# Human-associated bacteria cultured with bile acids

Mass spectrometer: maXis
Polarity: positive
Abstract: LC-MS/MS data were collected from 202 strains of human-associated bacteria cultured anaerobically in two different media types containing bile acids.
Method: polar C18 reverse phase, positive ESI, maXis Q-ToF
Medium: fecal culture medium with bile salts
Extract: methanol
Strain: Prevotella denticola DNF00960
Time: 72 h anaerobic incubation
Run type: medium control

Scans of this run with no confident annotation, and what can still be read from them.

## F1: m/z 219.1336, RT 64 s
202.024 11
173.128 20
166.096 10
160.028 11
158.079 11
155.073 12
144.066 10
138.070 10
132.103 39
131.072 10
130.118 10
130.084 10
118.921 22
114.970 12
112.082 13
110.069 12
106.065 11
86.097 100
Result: C9H19N2O4+; most likely C9H18N2O4 as [M+H]+. No structure assigned.

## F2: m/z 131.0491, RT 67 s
118.954 3
105.046 9
104.049 4
103.054 100 C8H7+ (CO lost)
102.044 8
97.058 5
95.049 13
86.098 6
78.997 3
78.042 6
77.040 32
Result: The ion is C9H7O+. This scan alone may not settle the call.

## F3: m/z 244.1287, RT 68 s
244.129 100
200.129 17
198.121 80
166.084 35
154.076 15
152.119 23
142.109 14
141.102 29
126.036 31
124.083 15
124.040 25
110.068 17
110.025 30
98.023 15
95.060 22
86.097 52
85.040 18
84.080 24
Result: Ion formula probably C10H18N3O4+. This scan alone may not settle the call.

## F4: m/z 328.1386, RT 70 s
310.128 9 C15H20NO6+ (H2O lost)
292.119 5 C15H18NO5+ (2 H2O lost)
265.132 5
264.123 13 C14H18NO4+ (CH2O2 + H2O lost)
246.111 6 C14H16NO3+ (CH6O4 lost)
244.102 4
173.090 7
167.081 5
166.086 42 C9H12NO2+
155.079 7
144.084 6
143.118 6
132.081 9 C9H10N+
127.086 16
120.080 100 C8H10N+
110.072 5
103.054 10 C8H7+
84.082 4
Result: C15H22NO7+; most likely C15H21NO7 as [M+H]+. No structure assigned. Class: Carboxylic acids and derivatives.

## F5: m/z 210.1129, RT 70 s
188.930 5
181.132 6
163.064 5
132.045 8 C8H6NO+ (C3H10O2 lost)
125.036 5
123.070 6
123.056 6
122.066 12
121.065 100 C8H9O+ (C3H7NO2 lost)
110.073 8
104.058 5
103.055 41 C8H7+
93.068 6
91.054 12 C7H7+
86.095 14
85.077 6
84.082 23
77.040 10
Result: The ion is C11H16NO3+. This scan alone may not settle the call.

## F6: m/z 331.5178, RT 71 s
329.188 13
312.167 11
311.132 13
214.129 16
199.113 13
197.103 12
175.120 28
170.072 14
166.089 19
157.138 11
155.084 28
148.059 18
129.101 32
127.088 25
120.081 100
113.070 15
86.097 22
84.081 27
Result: By mass alone: 120.081 C8H10N+, 113.070 C5H9N2O+, 86.097 C5H12N+, 84.081 C5H10N+. Formula: undetermined. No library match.

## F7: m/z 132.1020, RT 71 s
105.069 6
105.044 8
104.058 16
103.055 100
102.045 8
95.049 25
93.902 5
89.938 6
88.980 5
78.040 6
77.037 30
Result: Ion formula probably C6H14NO2+. Much of the strong signal is not assigned to this ion.

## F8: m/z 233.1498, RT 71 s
229.094 9
209.094 9
182.043 9
175.123 9
172.081 14
167.065 10
150.067 9
147.094 9
142.122 19 C8H16NO+ (C2H5NO3 lost)
132.103 14 C6H14NO2+
129.105 21
126.090 16
110.073 19
95.062 17
94.062 9
86.097 100 C5H12N+
84.080 36 C5H10N+
84.047 11
Result: Ion formula probably C10H21N2O4+. Class: Carboxylic acids and derivatives.

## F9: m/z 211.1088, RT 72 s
211.107 26 C10H15N2O3+ precursor
183.146 8
166.085 9
139.130 7
122.081 8 C4H12NO3+ (C6H3N lost)
121.065 100 C8H9O+ (C2H6N2O2 lost)
120.051 8
114.093 10
114.056 11 C5H8NO2+ (C5H7NO lost)
110.071 8
107.085 12 C8H11+
103.055 25 C8H7+
98.061 38
95.050 7 C6H7O+
93.069 36 C7H9+
92.058 18
91.055 18 C7H7+
84.958 14
Result: C10H15N2O3+; most likely C10H14N2O3 as [M+H]+. No structure assigned. This scan alone may not settle the call.

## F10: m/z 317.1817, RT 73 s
289.069 12
235.748 10
217.119 18 C9H17N2O4+
205.081 11
194.090 11
181.097 11 C9H13N2O2+
171.112 17
152.056 92 C4H10NO5+
144.104 11
143.119 100 C7H15N2O+
136.075 20 C6H8N4+•
116.080 9
113.071 10 C5H9N2O+
110.071 20 C5H8N3+
87.102 17
86.097 62 C5H12N+
84.082 16
84.046 40
Result: C13H25N4O5+; most likely C13H24N4O5 as [M+H]+. No structure assigned. This scan alone may not settle the call.
Chance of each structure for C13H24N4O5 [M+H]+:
  Gly-Leu-Gln, CC(C)CC(NC(=O)CN)C(=O)NC(CCC(N)=O)C(=O)O 14%
  Gly-Ile-Gln, CCC(C)C(NC(=O)CN)C(=O)NC(CCC(N)=O)C(=O)O 10%
  other 76%

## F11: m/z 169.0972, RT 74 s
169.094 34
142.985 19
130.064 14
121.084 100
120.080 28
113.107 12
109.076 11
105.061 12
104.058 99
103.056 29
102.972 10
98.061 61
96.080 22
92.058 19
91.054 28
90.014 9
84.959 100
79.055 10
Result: Ion formula probably C8H13N2O2+.

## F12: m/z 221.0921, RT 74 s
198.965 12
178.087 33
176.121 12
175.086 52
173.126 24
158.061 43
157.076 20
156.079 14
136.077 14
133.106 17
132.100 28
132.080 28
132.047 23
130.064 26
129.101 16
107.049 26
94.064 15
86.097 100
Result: C11H13N2O3+; most likely C11H12N2O3 as [M+H]+. No structure assigned.

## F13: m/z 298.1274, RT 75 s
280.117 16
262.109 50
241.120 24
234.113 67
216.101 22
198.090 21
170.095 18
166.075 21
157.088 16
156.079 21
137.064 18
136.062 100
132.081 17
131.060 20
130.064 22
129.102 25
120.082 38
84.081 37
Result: The ion is C14H20NO6+. This scan alone may not settle the call. Much of the strong signal is not assigned to this ion.

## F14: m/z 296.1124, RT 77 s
262.109 9
250.110 33
235.115 12
234.112 26 C13H16NO3+ (CH2O3 lost)
232.095 17
176.108 14 C11H14NO+
166.088 9
158.095 7
141.069 8 C11H9+
136.062 19
132.080 9 C9H10N+
131.059 15
130.065 10 C9H8N+
120.081 100 C8H10N+
110.070 13
84.960 31
84.081 8 C5H10N+
84.044 20 C4H6NO+
Result: Tentatively 2-[[(1R)-1-carboxy-2-phenylethyl]amino]pentanedioic acid, O=C(O)CCC(NC(Cc1ccccc1)C(=O)O)C(=O)O or a related isomer (C14H17NO6, [M+H]+).
Chance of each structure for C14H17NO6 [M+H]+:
  2-[[(1R)-1-carboxy-2-phenylethyl]amino]pentanedioic acid, O=C(O)CCC(NC(Cc1ccccc1)C(=O)O)C(=O)O 27%
  other 73%

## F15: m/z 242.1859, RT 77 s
242.187 25 C12H24N3O2+ precursor
226.120 17
225.159 82 C12H21N2O2+ (NH3 lost)
199.126 22
198.168 13
198.126 49
197.163 38
170.105 25
152.145 16
141.102 67 C7H13N2O+
127.048 20
120.081 18 C8H10N+
113.108 38 C6H13N2+
112.075 32
107.086 13 C8H11+
96.083 14
86.097 54 C5H12N+
84.081 100 C5H10N+
Result: Ion formula probably C12H24N3O2+.
Chance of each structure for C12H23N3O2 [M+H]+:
  3-(4-aminobutyl)-6-(2-methylpropyl)piperazine-2,5-dione, CC(C)CC1NC(=O)C(CCCCN)NC1=O 12%
  other 88%

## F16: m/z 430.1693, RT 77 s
280.117 100 C14H18NO5+
262.104 39
252.124 18 C13H18NO4+
243.103 10
234.117 67
222.093 10
198.095 9
189.089 34
188.105 11
187.072 13
178.086 12 C10H12NO2+
159.079 12
141.070 11 C11H9+
132.080 32 C9H10N+
131.058 13
128.085 11
120.081 31 C8H10N+
86.060 21 C4H8NO+
Result: C19H28NO10+; most likely C19H27NO10 as [M+H]+. No structure assigned. This scan alone may not settle the call.

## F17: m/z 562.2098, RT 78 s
463.074 13
412.999 10
348.013 11
327.048 11
281.118 31
280.114 100 C21H14N+
272.157 10
263.108 12 C18H15O2+
262.109 28
252.127 13
251.080 9 C8H16N2O5P+
234.110 44
226.119 9 C10H16N3O3+
178.087 13 C10H12NO2+
158.106 10
132.079 9
97.028 25 C5H5O2+
87.103 9
Result: Ion formula probably C30H33N3O6P+.
Chance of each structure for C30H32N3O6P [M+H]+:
  Cc1cc(OCCOCCOCC#P=O)ccc1CCc1cnc2c(N)nc3cc(CCC(=O)O)ccc3c2c1 21%
  other 79%

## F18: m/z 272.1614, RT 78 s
270.316 23
227.139 15 C11H19N2O3+ (CH3NO lost)
216.113 15
198.104 14
196.114 16
173.092 40 C7H13N2O3+ (C5H9NO lost)
169.137 12
135.098 12
127.089 26
118.067 13
116.071 100 C5H10NO2+
112.089 18
110.069 36
107.052 14
86.097 33 C5H12N+
84.960 12
84.080 29 C5H10N+
83.060 18 C4H7N2+
Result: C12H22N3O4+; most likely C12H21N3O4 as [M+H]+. No structure assigned. This scan alone may not settle the call.
Chance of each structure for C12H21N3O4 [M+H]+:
  Val-Gly-Pro, CC(C)C(N)C(=O)NCC(=O)N1CCCC1C(=O)O 25%
  CC(C)(C)NC(=O)NCC(=O)N1CCCC1C(=O)O 3%
  other 72%

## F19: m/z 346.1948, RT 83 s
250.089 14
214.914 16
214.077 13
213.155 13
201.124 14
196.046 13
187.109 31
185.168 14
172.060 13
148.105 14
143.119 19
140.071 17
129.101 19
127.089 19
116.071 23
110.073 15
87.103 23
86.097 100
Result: By mass alone: 140.071 C7H10NO2+, 116.071 C5H10NO2+, 86.097 C5H12N+. Formula: undetermined. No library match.

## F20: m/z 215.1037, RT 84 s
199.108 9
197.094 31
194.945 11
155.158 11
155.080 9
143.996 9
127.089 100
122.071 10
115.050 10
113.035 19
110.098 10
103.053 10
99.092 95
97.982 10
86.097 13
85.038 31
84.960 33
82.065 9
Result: The ion is C9H15N2O4+. This scan alone may not settle the call.

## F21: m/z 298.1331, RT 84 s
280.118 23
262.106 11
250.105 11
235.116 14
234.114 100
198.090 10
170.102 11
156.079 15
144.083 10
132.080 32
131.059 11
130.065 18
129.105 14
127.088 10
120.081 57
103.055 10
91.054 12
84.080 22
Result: By mass alone: 130.065 C9H8N+, 127.088 C6H11N2O+, 120.081 C8H10N+, 103.055 C8H7+, 91.054 C7H7+, 84.080 C5H10N+. Formula: undetermined. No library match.

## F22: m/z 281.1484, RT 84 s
265.058 11
234.119 8
231.042 9
213.129 7
170.063 9
166.064 10 C12H8N+
157.107 7
146.057 12
136.075 100 C8H10NO+
132.001 6
121.065 8 C8H9O+
118.068 11
110.063 7
107.049 14 C7H7O+
91.053 24
89.041 7
84.961 13
84.082 10 C5H10N+
Result: Ion formula probably C14H21N2O4+.

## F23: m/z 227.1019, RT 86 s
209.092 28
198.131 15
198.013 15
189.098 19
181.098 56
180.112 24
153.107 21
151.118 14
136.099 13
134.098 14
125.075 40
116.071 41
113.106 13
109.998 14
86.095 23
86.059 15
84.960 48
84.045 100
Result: Ion formula probably C10H15N2O4+.

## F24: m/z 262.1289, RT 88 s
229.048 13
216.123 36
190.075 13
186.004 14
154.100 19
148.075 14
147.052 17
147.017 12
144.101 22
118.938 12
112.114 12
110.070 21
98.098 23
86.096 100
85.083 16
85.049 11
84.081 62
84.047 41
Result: C11H20NO6+; most likely C11H19NO6 as [M+H]+. No structure assigned.

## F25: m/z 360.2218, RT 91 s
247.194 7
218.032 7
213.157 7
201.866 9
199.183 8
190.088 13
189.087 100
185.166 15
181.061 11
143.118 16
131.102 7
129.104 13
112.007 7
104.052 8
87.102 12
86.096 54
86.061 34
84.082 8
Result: By mass alone: 86.096 C5H12N+, 86.061 C4H8NO+, 84.082 C5H10N+. Formula: undetermined. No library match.
